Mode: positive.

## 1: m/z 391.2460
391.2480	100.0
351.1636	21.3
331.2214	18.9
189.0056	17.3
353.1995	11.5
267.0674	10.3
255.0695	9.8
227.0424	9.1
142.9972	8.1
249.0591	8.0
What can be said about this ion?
Ion formula probably C21H36NaO5+. A better scan would help confirm this. Retention 8.3 min.

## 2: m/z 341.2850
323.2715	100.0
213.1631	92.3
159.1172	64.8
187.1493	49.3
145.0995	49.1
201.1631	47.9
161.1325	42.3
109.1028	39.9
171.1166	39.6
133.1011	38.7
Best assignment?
Ion C24H37O+, likely [M+H-2H2O]+ of C24H40O3; structure open. Likely class: Steroids and steroid derivatives. Retention 8.1 min.
Peak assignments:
  133.1011: C10H13+
  159.1172: C12H15+
  161.1325: C12H17+
  171.1166: C13H15+
  201.1631: C15H21+
  213.1631: C16H21+
Chance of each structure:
  CC(CCC=O)C1CCC2C3C(O)CC4CCCCC4(C)C3CC(O)C12C as [M+H-2H2O]+, p=0.06
  CC(CCC=O)C1CCC2C3CCC4CC(=O)CCC4(C)C3CCC12C as [M+H-H2O]+, p=0.05
  Lithocholic acid, CC(CCC(=O)O)C1CCC2C3CCC4CC(O)CCC4(C)C3CCC12C as [M+H-2H2O]+, p=0.04
  CC(CCC=O)C1CCC2C3CC(O)C4CC(O)CCC4(C)C3CCC12C as [M+H-2H2O]+, p=0.03
  something else, p=0.82

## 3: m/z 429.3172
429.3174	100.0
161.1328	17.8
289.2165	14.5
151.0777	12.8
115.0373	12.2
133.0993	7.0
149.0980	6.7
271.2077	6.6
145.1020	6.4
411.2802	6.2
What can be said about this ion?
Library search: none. No confident formula. Fragments with one fitting formula: 161.1328 C12H17+. Retention 8.2 min.

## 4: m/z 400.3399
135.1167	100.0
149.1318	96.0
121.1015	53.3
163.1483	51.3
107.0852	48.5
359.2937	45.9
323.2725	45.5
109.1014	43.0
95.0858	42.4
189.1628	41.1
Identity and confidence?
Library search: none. No confident formula. Fragments with one fitting formula: 163.1483 C12H19+, 135.1167 C10H15+, 121.1015 C9H13+, 109.1014 C8H13+, 107.0852 C8H11+, 95.0858 C7H11+. Retention 8.1 min.

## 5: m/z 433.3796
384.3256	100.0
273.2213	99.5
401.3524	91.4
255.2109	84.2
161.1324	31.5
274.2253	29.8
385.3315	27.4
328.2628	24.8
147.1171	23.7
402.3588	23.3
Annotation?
Ion formula probably C27H49N2O2+. Retention 8.2 min.
Peak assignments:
  147.1171: C11H15+
  161.1324: C12H17+
  273.2213: C19H29O+
  384.3256: C26H42NO+ (CH7NO lost)
  401.3524: C26H45N2O+ (CH4O lost)
Chance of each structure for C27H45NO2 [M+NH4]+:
  Tomatidine, CC1CCC2(NC1)OC1CC3C4CCC5CC(O)CCC5(C)C4CCC3(C)C1C2C, p=0.14
  something else, p=0.86

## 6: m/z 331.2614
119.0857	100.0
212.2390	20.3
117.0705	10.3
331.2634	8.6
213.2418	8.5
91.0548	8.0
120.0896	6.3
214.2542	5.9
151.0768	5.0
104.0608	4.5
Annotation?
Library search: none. No confident formula. Fragments with one fitting formula: 119.0857 C9H11+, 117.0705 C9H9+, 91.0548 C7H7+. Retention 8.3 min.

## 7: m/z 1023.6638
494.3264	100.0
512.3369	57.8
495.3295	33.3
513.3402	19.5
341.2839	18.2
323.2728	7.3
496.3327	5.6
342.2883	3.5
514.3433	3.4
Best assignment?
Ion formula probably C62H91N2O10+. Likely class: Steroids and steroid derivatives. Retention 8.2 min.
Peak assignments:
  323.2728: C24H35+
  341.2839: C24H37O+
  494.3264: C31H44NO4+
  512.3369: C31H46NO5+

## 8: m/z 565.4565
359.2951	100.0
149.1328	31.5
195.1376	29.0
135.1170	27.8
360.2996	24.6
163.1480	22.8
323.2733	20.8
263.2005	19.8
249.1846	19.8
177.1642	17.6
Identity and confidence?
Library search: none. Candidate ion formulas, none certain: C33H61N2O5+, score 0.10. Fragments with one fitting formula: 163.1480 C12H19+, 149.1328 C11H17+, 135.1170 C10H15+. Retention 8.1 min.

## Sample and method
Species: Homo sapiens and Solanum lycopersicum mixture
Instrument: maXis
Serum percent: 0
Material: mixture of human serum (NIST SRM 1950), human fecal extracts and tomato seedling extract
Extract: 70/30 methanol/water, SPE Oasis HLB
Project: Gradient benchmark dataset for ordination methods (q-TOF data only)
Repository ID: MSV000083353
